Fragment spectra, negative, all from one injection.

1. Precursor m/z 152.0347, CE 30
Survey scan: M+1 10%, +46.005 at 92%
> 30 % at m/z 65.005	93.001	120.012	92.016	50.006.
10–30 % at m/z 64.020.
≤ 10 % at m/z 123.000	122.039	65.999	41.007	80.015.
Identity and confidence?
Ion formula C7H6NO3-; adduct and structure open. This ion alone may not settle the call. Much of the strong signal is not assigned to this ion. RT = 0.5 min

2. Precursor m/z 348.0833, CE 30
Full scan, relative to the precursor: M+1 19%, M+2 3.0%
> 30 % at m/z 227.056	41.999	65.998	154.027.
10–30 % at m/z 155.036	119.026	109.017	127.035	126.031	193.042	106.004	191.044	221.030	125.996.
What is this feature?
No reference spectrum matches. Candidate ion formulas, none certain: C15H14N3O7- (score 0.63, explains 100%). The first would be C15H15N3O7 as [M-H]-. Under C15H14N3O7-: fragment formulas: 227.056 C10H11O6-, 191.044 C9H7N2O3-, 155.036 C7H7O4-, 154.027 C5H4N3O3-, 126.031 C4H4N3O2-, 106.004 C4N3O-, 65.998 C3NO-, 41.999 CNO-. RT = 0.5 min

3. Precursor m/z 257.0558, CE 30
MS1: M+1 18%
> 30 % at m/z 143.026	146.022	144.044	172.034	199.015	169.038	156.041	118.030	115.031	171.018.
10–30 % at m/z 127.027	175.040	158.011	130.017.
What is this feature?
Tentative composition C13H9N2O4-. Confidence 0.69. RT = 0.5 min.
Possible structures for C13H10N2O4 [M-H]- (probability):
- Thalidomide, O=C1N=C(O)CCC1N1C(=O)c2ccccc2C1=O: 34%
- COc1ccc(C(=O)c2noc3c(C)noc23)cc1: 9%
- Myxin, COc1cccc2c1[n+]([O-])c1cccc(O)c1[n+]2[O-]: 3%
- something else: 54%
Annotated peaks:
- 118.030 = C7H4NO-
- 144.044 = C9H6NO-
- 175.040 = C10H7O3-

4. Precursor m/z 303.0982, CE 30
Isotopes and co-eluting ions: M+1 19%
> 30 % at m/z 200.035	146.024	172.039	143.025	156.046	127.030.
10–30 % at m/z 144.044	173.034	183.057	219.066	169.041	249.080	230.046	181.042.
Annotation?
C15H15N2O5-; most likely C15H16N2O5 as [M-H]-. No structure assigned. Confidence 0.81. RT = 0.6 min.
Annotated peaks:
- 144.044 = C9H6NO-
- 156.046 = C10H6NO-
- 172.039 = C10H6NO2-
- 173.034 = C9H5N2O2-
- 183.057 = C11H7N2O-
- 200.035 = C11H6NO3-
- 219.066 = C12H11O4-
- 230.046 = C12H8NO4-

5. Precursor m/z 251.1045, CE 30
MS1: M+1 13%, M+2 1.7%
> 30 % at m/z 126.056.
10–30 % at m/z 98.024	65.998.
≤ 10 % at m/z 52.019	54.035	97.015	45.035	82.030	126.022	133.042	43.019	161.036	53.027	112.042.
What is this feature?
Tentative composition C12H15N2O4-. Confidence 0.51. RT = 0.6 min.
Annotated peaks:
- 52.019 = C3H2N-
- 54.035 = C3H4N-
- 65.998 = C3NO-
- 98.024 = C4H4NO2-
- 126.056 = C6H8NO2-

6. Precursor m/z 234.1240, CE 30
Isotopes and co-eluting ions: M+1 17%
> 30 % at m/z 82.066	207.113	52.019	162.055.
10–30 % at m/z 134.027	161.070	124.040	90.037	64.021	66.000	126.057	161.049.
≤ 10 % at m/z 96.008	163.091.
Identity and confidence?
C12H16N3O2-; most likely C12H17N3O2 as [M-H]-. No structure assigned. Confidence 0.83. RT = 0.6 min.
Annotated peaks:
- 52.019 = C3H2N-
- 64.021 = C4H2N-
- 66.000 = C3NO-
- 82.066 = C5H8N-
- 96.008 = C4H2NO2-
- 124.040 = C6H6NO2-
- 126.057 = C6H8NO2-
- 161.070 = C9H9N2O-
- 162.055 = C9H8NO2-
- 207.113 = C11H15N2O2-

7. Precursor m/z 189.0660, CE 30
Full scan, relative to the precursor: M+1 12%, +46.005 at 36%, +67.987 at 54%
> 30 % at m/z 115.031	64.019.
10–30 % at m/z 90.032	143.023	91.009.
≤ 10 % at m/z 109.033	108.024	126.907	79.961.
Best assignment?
Tentative composition C10H9N2O2-. Confidence 0.78. RT = 0.5 min.
Annotated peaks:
- 64.019 = C4H2N-

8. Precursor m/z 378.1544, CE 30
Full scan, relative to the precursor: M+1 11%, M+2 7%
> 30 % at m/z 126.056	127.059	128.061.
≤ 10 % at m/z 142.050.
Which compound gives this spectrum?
Tentative composition C19H24NO7-. Confidence 0.62. RT = 0.6 min.
Annotated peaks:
- 126.056 = C6H8NO2-

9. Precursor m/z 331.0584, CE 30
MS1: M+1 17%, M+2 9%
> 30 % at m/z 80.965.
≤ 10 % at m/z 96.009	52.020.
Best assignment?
Tentative composition C12H15N2O7S-. Confidence 0.68. RT = 0.5 min.
Annotated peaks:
- 80.965 = HO3S-
- 96.009 = C4H2NO2-

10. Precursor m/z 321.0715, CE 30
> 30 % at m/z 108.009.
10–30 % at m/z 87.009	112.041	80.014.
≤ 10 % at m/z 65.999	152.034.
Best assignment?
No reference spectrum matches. Candidate ion formulas, none certain: C14H13N2O7- (score 0.48, explains 100%). By mass alone: 87.009 C3H3O3-. RT = 0.5 min

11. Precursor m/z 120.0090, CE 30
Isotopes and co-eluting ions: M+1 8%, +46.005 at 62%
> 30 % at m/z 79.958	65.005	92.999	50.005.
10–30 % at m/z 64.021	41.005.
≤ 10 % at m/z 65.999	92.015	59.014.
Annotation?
Tentative composition C6H2NO2-. Confidence 0.50. RT = 0.6 min.
Possible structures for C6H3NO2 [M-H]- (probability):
- 4-oxopyran-2-carbonitrile, N#Cc1cc(=O)cco1: 22%
- 5-formylfuran-2-carbonitrile, N#Cc1ccc(C=O)o1: 4%
- furan-2-carbonyl cyanide, N#CC(=O)c1ccco1: 4%
- something else: 70%
Annotated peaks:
- 50.005 = C3N-
- 64.021 = C4H2N-
- 65.005 = C4HO-
- 65.999 = C3NO-

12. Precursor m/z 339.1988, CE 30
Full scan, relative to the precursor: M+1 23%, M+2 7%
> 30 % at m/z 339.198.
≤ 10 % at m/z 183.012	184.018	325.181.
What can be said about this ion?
C19H31O3S-; most likely C19H32O3S as [M-H]-. No structure assigned. Class: Benzene and substituted derivatives. This scan alone may not settle the call. Confidence 0.87. RT = 0.5 min.
Possible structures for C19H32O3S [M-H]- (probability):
- 4-tridecylbenzenesulfonic acid, CCCCCCCCCCCCCc1ccc(S(=O)(=O)O)cc1: 45%
- 3-tridecylbenzenesulfonic acid, CCCCCCCCCCCCCc1cccc(S(=O)(=O)O)c1: 5%
- something else: 50%
Annotated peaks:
- 183.012 = C8H7O3S-
- 325.181 = C18H29O3S-
- 339.198 = C19H31O3S- (precursor)

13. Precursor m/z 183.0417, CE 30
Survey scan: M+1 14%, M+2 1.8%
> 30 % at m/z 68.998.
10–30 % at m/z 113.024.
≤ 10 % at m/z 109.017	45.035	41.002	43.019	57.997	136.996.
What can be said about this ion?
C7H7N2O4-; most likely C6H6N2O2 as [M+HCOO]-. No structure assigned. This ion alone may not settle the call. Confidence 0.73. RT = 0.5 min.
Annotated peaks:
- 68.998 = C3HO2-
- 113.024 = C5H5O3-

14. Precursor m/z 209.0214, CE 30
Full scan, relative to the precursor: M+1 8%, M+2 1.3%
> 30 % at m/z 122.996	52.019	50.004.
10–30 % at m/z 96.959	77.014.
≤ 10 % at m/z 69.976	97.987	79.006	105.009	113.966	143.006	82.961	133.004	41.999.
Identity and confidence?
Ion formula C7H10ClO5-; adduct and structure open. This ion alone may not settle the call. Much of the strong signal is not assigned to this ion. RT = 0.5 min

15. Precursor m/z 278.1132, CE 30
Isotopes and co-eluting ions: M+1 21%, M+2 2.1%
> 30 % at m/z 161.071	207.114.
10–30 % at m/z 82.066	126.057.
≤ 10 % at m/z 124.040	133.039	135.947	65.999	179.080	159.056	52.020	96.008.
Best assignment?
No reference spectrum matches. Candidate ion formulas, none certain: C13H16N3O4- (score 0.85, explains 92%). The first would be C13H17N3O4 as [M-H]-. Under C13H16N3O4-: fragments: 207.114 C11H15N2O2-, 161.071 C9H9N2O-, 126.057 C6H8NO2-, 124.040 C6H6NO2-, 82.066 C5H8N-. RT = 0.6 min

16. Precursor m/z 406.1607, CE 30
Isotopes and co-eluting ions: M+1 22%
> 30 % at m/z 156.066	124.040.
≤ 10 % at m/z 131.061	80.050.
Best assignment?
Tentative composition C19H24N3O7-. Confidence 0.54. RT = 0.5 min.
Annotated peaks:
- 124.040 = C6H6NO2-
- 156.066 = C7H10NO3-

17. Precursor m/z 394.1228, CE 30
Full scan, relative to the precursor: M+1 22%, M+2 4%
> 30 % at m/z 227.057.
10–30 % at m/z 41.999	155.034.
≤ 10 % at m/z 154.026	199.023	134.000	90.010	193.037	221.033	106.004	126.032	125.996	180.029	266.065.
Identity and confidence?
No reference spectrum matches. Candidate ion formulas, none certain: C17H20N3O8- (score 0.39, explains 100%). RT = 0.5 min

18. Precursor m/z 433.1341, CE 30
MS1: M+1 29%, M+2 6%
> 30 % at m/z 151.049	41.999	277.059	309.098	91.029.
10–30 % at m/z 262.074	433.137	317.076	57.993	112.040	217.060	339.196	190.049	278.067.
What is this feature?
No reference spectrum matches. Candidate ion formulas, none certain: C19H21N4O8- (score 0.22, explains 96%). RT = 0.5 min

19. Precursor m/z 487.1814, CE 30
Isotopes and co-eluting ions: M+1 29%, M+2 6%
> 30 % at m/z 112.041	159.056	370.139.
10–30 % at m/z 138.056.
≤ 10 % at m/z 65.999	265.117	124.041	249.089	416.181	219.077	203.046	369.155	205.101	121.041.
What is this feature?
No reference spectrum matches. Candidate ion formulas, none certain: C23H27N4O8- (score 0.11, explains 100%). RT = 0.5 min

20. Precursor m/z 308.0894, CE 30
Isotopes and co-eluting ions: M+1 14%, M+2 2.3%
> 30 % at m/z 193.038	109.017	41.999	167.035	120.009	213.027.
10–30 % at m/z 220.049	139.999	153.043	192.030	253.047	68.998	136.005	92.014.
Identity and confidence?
C13H14N3O6-; most likely C13H15N3O6 as [M-H]-. No structure assigned. This scan alone may not settle the call. Confidence 0.84. RT = 0.6 min.
Annotated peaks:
- 41.999 = CNO-
- 68.998 = C3HO2-
- 167.035 = C8H7O4-
- 192.030 = C9H6NO4-
- 253.047 = C10H9N2O6-

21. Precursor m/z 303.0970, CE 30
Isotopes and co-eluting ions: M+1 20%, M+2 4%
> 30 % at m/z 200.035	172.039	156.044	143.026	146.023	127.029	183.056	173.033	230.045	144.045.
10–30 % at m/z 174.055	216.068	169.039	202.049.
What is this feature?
C15H15N2O5-; most likely C15H16N2O5 as [M-H]-. No structure assigned. Confidence 0.82. RT = 0.5 min.
Annotated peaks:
- 144.045 = C9H6NO-
- 156.044 = C10H6NO-
- 172.039 = C10H6NO2-
- 174.055 = C10H8NO2-
- 183.056 = C11H7N2O-
- 200.035 = C11H6NO3-
- 202.049 = C11H8NO3-
- 216.068 = C12H10NO3-
- 230.045 = C12H8NO4-

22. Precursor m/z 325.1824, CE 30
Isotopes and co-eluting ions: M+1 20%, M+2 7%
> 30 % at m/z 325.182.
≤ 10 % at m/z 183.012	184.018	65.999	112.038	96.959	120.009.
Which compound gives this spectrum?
[M-H]- of C18H30O3S; a weak lead is Dodecylbenzenesulfonic acid, CCCCCCCCCCCCc1ccc(S(=O)(=O)O)cc1 or something close to it. Confidence 0.61. RT = 0.5 min.
Possible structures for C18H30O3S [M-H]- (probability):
- Dodecylbenzenesulfonic acid, CCCCCCCCCCCCc1ccc(S(=O)(=O)O)cc1: 61%
- 4-dodecan-3-ylbenzenesulfonic acid, CCCCCCCCCC(CC)c1ccc(S(=O)(=O)O)cc1: 4%
- something else: 35%
Annotated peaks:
- 183.012 = C8H7O3S-
- 325.182 = C18H29O3S- (precursor)

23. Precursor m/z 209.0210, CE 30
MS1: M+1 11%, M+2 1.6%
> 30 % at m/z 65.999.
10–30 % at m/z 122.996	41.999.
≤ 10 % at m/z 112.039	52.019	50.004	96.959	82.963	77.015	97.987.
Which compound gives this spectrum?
Tentative composition C7H10ClO5-. This ion alone may not settle the call. Much of the strong signal is not assigned to this ion. RT = 0.6 min

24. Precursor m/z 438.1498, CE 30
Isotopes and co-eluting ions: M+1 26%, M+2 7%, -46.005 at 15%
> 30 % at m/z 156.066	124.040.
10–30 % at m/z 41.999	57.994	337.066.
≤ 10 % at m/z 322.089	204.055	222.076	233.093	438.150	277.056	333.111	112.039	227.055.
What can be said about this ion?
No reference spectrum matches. Candidate ion formulas, none certain: C19H24N3O9- (score 0.31, explains 97%). RT = 0.5 min

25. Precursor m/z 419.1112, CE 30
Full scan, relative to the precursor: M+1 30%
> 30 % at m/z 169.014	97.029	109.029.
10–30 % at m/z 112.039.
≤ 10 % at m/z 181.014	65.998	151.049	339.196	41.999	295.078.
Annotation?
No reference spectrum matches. Candidate ion formulas, none certain: C19H19N2O9- (score 0.13, explains 97%). RT = 0.5 min

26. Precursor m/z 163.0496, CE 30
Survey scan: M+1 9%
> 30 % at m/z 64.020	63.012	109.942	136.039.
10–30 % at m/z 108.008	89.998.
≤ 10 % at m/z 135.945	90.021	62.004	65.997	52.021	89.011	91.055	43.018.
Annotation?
Tentative composition C8H7N2O2-. This ion alone may not settle the call. Confidence 0.64. RT = 0.5 min.
Annotated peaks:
- 62.004 = C4N-
- 64.020 = C4H2N-
- 136.039 = C7H6NO2-

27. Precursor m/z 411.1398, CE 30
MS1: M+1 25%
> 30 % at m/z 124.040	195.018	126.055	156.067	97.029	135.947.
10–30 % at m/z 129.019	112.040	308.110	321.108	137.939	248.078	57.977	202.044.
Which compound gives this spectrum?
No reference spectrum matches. Candidate ion formulas, none certain: C18H23N2O9- (score 0.30, explains 87%). RT = 0.6 min

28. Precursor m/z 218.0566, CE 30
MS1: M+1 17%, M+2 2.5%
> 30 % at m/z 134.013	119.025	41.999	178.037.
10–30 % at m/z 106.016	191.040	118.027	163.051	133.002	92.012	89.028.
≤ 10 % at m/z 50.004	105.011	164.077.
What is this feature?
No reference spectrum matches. Candidate ion formulas, none certain: C10H8N3O3- (score 0.81, explains 81%). The first would be C10H9N3O3 as [M-H]-. Under C10H8N3O3-: assigned ions: 163.051 C8H7N2O2-, 50.004 C3N-, 41.999 CNO-. RT = 0.5 min

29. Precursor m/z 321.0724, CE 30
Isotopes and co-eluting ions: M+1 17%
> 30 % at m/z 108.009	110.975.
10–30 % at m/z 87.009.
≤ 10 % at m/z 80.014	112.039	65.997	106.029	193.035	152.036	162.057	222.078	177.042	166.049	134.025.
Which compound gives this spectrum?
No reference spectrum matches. Candidate ion formulas, none certain: C11H17N2O7S- (score 0.08, explains 100%). By mass alone: 87.009 C3H3O3-. RT = 0.6 min

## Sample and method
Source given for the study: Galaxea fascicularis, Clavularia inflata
Mass spectrometer: ABI Sciex 6600 TripleTOF
Preparation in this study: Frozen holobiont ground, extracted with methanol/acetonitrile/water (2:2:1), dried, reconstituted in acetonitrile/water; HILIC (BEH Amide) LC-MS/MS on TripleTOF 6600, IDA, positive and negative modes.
This injection: time: 72 h; treatment: control (27 °C); material: whole coral holobiont; method: HILIC, negative mode
Data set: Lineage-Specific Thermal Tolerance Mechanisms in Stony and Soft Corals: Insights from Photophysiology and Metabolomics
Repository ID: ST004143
